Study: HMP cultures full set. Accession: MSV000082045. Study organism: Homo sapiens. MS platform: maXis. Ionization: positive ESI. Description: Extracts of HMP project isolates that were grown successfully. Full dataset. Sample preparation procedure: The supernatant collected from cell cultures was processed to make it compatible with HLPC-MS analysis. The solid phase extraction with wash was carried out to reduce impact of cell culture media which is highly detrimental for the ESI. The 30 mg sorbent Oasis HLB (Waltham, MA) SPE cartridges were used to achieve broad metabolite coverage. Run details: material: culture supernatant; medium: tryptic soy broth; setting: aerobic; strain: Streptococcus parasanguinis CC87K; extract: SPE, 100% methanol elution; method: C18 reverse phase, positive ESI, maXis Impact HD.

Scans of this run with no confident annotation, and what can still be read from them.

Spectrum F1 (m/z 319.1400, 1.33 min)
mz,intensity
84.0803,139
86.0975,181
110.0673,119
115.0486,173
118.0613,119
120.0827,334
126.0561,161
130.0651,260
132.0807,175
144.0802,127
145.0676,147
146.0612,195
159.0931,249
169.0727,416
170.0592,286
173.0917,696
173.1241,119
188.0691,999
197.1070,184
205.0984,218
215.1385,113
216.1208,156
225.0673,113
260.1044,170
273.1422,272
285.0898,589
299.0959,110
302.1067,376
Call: Best ion formula, uncertain: C15H19N4O4+.

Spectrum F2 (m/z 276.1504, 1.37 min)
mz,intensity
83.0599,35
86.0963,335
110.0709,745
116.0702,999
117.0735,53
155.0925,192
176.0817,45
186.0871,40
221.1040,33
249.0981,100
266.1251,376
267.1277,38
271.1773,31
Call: Low-mass fragments fit 86.0963 C5H12N+. Often a marker: 86.0963 (leucine or isoleucine immonium); isomers are possible. No confident formula. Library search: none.

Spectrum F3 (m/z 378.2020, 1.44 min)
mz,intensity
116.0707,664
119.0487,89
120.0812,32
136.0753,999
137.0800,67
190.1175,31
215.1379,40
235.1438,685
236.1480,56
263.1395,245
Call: Tentatively Tyr-Val-Pro, CC(C)C(NC(=O)C(N)Cc1ccc(O)cc1)C(=O)N1CCCC1C(=O)O or a related isomer (C19H27N3O5, [M+H]+). Likely class: Carboxylic acids and derivatives. Estimated probability 0.52.
Peak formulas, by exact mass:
116.0707 C5H10NO2+
119.0487 C8H7O+
136.0753 C8H10NO+
215.1379 C10H19N2O3+
235.1438 C13H19N2O2+
263.1395 C14H19N2O3+
Possible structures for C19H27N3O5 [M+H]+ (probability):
Val-Tyr-Pro, CC(C)C(N)C(=O)NC(Cc1ccc(O)cc1)C(=O)N1CCCC1C(=O)O: 0.27
Tyr-Val-Pro, CC(C)C(NC(=O)C(N)Cc1ccc(O)cc1)C(=O)N1CCCC1C(=O)O: 0.20
something else: 0.53

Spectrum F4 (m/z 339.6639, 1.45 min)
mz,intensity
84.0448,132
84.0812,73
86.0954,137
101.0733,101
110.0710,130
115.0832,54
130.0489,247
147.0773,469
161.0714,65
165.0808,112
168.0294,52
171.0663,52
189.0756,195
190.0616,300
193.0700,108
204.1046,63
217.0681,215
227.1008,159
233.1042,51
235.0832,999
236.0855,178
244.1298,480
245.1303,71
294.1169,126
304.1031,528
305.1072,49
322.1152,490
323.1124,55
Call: Low-mass fragments fit 86.0954 C5H12N+, 84.0812 C5H10N+, 84.0448 C4H6NO+. No confident formula. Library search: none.

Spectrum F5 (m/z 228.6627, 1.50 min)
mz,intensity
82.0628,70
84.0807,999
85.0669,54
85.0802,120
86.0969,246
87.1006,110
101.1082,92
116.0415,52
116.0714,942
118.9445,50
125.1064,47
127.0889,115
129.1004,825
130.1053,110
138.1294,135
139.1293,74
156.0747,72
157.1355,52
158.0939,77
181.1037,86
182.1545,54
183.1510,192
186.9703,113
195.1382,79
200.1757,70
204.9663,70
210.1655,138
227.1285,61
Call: No confident formula. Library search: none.

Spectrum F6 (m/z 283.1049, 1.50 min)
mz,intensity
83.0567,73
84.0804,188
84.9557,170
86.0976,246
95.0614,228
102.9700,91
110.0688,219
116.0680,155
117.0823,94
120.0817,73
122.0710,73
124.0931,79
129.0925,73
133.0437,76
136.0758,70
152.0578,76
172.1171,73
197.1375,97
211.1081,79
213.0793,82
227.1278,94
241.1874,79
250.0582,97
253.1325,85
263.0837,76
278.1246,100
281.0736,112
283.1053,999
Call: Composition C14H16N2NaO3+; not identified further. Another ion of the same compound would help confirm this.

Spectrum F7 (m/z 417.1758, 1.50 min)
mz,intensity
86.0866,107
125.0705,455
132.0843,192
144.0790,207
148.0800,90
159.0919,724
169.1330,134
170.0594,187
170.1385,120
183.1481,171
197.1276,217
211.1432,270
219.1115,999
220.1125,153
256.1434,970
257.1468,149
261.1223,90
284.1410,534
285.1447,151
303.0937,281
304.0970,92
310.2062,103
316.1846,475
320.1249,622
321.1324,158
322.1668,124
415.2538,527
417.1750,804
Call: Tentatively O=C(O)CC(NC(=O)C(Cc1c[nH]c2ccccc12)NC(=O)C1CCCN1)C(=O)O or a related isomer (C20H24N4O6, [M+H]+). Estimated probability 0.55.
Peak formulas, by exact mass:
125.0705 C6H9N2O+
159.0919 C10H11N2+
169.1330 C9H17N2O+
170.0594 C11H8NO+
183.1481 C10H19N2O+
197.1276 C10H17N2O2+
211.1432 C11H19N2O2+
219.1115 C12H15N2O2+
256.1434 C15H18N3O+
261.1223 C14H17N2O3+
284.1410 C18H20O3+•
417.1750 C20H25N4O6+ (precursor)
Possible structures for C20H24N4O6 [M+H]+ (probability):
O=C(O)CC(NC(=O)C(Cc1c[nH]c2ccccc12)NC(=O)C1CCCN1)C(=O)O: 0.55
something else: 0.45

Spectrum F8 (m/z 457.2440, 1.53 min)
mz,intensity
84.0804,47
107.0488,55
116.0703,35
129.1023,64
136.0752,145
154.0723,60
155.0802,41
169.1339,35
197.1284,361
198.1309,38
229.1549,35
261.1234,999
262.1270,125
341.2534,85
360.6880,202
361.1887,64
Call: Tentatively Mabetailiamide, CC(C)C1NC(=O)C2CCCN2C(=O)C(Cc2ccc(O)cc2)NC(=O)C2CCCN2C1=O or a related isomer (C24H32N4O5, [M+H]+). Likely class: Carboxylic acids and derivatives. Estimated probability 0.55.
Peak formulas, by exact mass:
84.0804 C5H10N+
107.0488 C7H7O+
129.1023 C6H13N2O+
136.0752 C8H10NO+
155.0802 C7H11N2O2+
197.1284 C10H17N2O2+
261.1234 C14H17N2O3+
Possible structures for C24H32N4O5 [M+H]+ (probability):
Mabetailiamide, CC(C)C1NC(=O)C2CCCN2C(=O)C(Cc2ccc(O)cc2)NC(=O)C2CCCN2C1=O: 0.55
something else: 0.45

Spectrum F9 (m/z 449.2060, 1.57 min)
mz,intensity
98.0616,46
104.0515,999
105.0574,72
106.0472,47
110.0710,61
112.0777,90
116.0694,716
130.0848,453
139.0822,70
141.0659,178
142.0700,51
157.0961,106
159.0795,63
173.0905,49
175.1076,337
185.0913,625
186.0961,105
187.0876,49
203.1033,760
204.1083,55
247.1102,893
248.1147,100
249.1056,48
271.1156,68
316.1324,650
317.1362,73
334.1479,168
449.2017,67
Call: [M+H]+ of C18H32N4O7S; probably CSCCC(NC(=O)C(NC(=O)C(N)C(C)O)C(C)O)C(=O)N1CCCC1C(=O)O or a near isomer. Likely class: Carboxylic acids and derivatives. Estimated probability 0.78.
Peak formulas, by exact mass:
104.0515 C4H10NS+
110.0710 C5H8N3+
116.0694 C5H10NO2+
141.0659 C6H9N2O2+
157.0961 C7H13N2O2+
159.0795 C11H11O+
173.0905 C7H13N2O3+
175.1076 C7H15N2O3+
185.0913 C8H13N2O3+
203.1033 C8H15N2O4+
247.1102 C10H19N2O3S+
249.1056 C9H17N2O6+
316.1324 C13H22N3O4S+
334.1479 C12H22N4O7+•
449.2017 C18H33N4O7S+ (precursor)
Possible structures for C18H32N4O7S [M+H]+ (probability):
CSCCC(NC(=O)C(NC(=O)C(N)C(C)O)C(C)O)C(=O)N1CCCC1C(=O)O: 0.78
something else: 0.22

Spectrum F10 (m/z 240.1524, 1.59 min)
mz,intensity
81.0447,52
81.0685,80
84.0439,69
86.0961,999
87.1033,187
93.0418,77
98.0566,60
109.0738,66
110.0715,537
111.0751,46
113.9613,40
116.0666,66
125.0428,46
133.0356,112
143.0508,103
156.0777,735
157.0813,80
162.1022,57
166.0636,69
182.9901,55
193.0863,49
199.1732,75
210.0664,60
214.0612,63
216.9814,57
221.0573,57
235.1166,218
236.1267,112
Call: Low-mass fragments fit 86.0961 C5H12N+, 81.0447 C4H5N2+. Often a marker: 86.0961 (leucine or isoleucine immonium); isomers are possible. No confident formula. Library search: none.

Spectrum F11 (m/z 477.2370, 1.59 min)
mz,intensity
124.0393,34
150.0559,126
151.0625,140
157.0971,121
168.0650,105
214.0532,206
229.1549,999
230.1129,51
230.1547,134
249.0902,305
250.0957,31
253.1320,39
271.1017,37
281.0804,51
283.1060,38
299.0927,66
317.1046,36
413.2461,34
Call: Ion C20H37N4O7S+, likely [M+H]+ of C20H36N4O7S; structure open. Likely class: Polypeptides. Estimated probability 0.90.
Peak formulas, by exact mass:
151.0625 C8H9NO2+•
157.0971 C7H13N2O2+
168.0650 C8H10NO3+
214.0532 C9H12NO3S+
229.1549 C11H21N2O3+
230.1129 C9H16N3O4+
230.1547 C15H20NO+
281.0804 C9H17N2O6S+
299.0927 C14H19O5S+
Possible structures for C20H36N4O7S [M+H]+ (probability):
CCC(C)C(NC(=O)C1CCCN1C(=O)C(CCS(C)=O)NC(=O)C(N)C(C)O)C(=O)O (in silico): 0.08
CC(C)CC(NC(=O)C1CCCN1C(=O)C(CCS(C)=O)NC(=O)C(N)C(C)O)C(=O)O (in silico): 0.03
something else: 0.89

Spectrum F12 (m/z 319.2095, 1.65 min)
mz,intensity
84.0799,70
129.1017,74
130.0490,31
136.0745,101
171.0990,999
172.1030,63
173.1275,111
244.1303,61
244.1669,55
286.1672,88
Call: Best ion formula, uncertain: C14H32NaO6+. Another ion of the same compound would help confirm this. Estimated probability 0.88.
Peak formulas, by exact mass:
171.0990 C7H16NaO3+

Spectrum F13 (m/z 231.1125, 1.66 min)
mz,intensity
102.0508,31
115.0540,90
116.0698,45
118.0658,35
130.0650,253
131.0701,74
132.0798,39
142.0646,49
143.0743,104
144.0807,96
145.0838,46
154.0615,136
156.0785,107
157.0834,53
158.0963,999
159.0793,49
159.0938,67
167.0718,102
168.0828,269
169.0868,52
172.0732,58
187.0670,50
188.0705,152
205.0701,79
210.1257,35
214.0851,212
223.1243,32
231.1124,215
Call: Tentatively Tetrahydroharman-3-carboxylic acid, CC1NC(C(=O)O)Cc2c1[nH]c1ccccc21 (C13H14N2O2, [M+H]+). Likely class: Harmala alkaloids. Estimated probability 0.70.
Peak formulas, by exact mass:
115.0540 C9H7+
116.0698 C5H10NO2+
130.0650 C9H8N+
142.0646 C10H8N+ (C3H7NO2 lost)
144.0807 C10H10N+ (C3H5NO2 lost)
158.0963 C11H12N+ (C2H3NO2 lost)
159.0793 C11H11O+ (C2H4N2O lost)
167.0718 C12H9N+•
188.0705 C11H10NO2+ (C2H5N lost)
214.0851 C13H12NO2+ (NH3 lost)
231.1124 C13H15N2O2+ (precursor)
Possible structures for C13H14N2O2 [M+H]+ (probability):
Tetrahydroharman-3-carboxylic acid, CC1NC(C(=O)O)Cc2c1[nH]c1ccccc21: 0.70
something else: 0.30

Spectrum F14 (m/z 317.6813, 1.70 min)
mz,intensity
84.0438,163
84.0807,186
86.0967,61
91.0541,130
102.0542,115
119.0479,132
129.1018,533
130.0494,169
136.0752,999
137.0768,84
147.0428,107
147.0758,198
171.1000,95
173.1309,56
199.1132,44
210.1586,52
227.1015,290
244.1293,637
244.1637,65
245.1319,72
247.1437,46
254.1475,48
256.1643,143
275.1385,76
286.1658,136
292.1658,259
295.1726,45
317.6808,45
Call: Low-mass fragments fit 102.0542 C4H8NO2+, 91.0541 C7H7+, 86.0967 C5H12N+, 84.0807 C5H10N+, 84.0438 C4H6NO+. Often a marker: 84.0807 (lysine or pipecolate immonium), 84.0438 (glutamate or glutamine fragment); isomers are possible. No confident formula. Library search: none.

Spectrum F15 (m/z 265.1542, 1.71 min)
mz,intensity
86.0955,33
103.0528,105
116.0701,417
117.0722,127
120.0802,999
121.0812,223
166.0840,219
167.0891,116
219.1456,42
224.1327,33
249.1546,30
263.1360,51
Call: Ion C14H21N2O3+, likely [M+H]+ of C14H20N2O3; structure open. This scan alone may not settle the call. Estimated probability 0.81.
Peak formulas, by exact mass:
103.0528 C8H7+
116.0701 C5H10NO2+
120.0802 C8H10N+

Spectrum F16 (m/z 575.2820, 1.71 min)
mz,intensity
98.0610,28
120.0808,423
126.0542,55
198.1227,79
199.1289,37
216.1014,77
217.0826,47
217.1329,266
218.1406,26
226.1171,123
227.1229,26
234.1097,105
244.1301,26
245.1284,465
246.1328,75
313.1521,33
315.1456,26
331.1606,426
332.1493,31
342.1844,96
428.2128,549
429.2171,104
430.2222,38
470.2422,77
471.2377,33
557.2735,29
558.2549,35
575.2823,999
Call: [M+H]+ of C27H38N6O8; probably NC(=O)CCC(NC(=O)C1CCCN1C(=O)C1CCCN1C(=O)C(N)Cc1ccccc1)C(=O)NC(CO)C(=O)O or a near isomer. Likely class: Polypeptides. Estimated probability 0.76.
Peak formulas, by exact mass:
120.0808 C8H10N+
126.0542 C6H8NO2+
198.1227 C9H16N3O2+
216.1014 C13H14NO2+
217.1329 C13H17N2O+
226.1171 C10H16N3O3+
245.1284 C14H17N2O2+
331.1606 C13H23N4O6+
332.1493 C18H22NO5+
428.2128 C18H30N5O7+
557.2735 C27H37N6O7+ (H2O lost)
558.2549 C27H36N5O8+ (NH3 lost)
575.2823 C27H39N6O8+ (precursor)
Possible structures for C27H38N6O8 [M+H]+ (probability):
NC(=O)CCC(NC(=O)C1CCCN1C(=O)C1CCCN1C(=O)C(N)Cc1ccccc1)C(=O)NC(CO)C(=O)O: 0.76
something else: 0.24

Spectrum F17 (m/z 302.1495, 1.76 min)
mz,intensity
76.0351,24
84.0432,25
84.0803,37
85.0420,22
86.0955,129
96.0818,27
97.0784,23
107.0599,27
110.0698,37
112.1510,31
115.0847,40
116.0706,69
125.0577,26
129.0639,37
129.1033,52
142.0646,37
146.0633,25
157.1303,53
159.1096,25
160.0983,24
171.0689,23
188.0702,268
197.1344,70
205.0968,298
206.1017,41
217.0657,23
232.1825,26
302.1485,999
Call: Ion C16H20N3O3+, likely [M+H]+ of C16H19N3O3; structure open. Likely class: Carboxylic acids and derivatives. Estimated probability 0.84.
Peak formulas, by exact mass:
84.0432 C4H6NO+
84.0803 C5H10N+
86.0955 C5H12N+
107.0599 C6H7N2+
110.0698 C5H8N3+
116.0706 C5H10NO2+
142.0646 C10H8N+
188.0702 C11H10NO2+
205.0968 C11H13N2O2+ (C5H7NO lost)
302.1485 C16H20N3O3+ (precursor)
Possible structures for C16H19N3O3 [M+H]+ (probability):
prolyltryptophan, O=C(O)C(Cc1c[nH]c2ccccc12)NC(=O)C1CCCN1: 0.38
something else: 0.62

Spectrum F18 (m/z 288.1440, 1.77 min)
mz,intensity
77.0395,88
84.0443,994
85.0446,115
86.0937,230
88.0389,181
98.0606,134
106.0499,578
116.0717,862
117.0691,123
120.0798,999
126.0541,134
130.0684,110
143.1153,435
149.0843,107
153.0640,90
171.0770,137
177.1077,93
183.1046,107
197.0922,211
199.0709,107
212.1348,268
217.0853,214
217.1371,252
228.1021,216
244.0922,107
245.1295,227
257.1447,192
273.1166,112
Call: Low-mass fragments fit 106.0499 C3H8NO3+, 98.0606 C5H8NO+, 88.0389 C3H6NO2+, 84.0443 C4H6NO+, 77.0395 C6H5+. Often a marker: 84.0443 (glutamate or glutamine fragment); isomers are possible. No confident formula. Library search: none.

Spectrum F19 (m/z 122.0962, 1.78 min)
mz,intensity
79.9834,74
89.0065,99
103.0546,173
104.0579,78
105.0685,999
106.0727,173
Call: Composition C8H12N+; not identified further. This scan alone may not settle the call. Estimated probability 0.93.
Peak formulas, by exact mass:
105.0685 C8H9+ (NH3 lost)
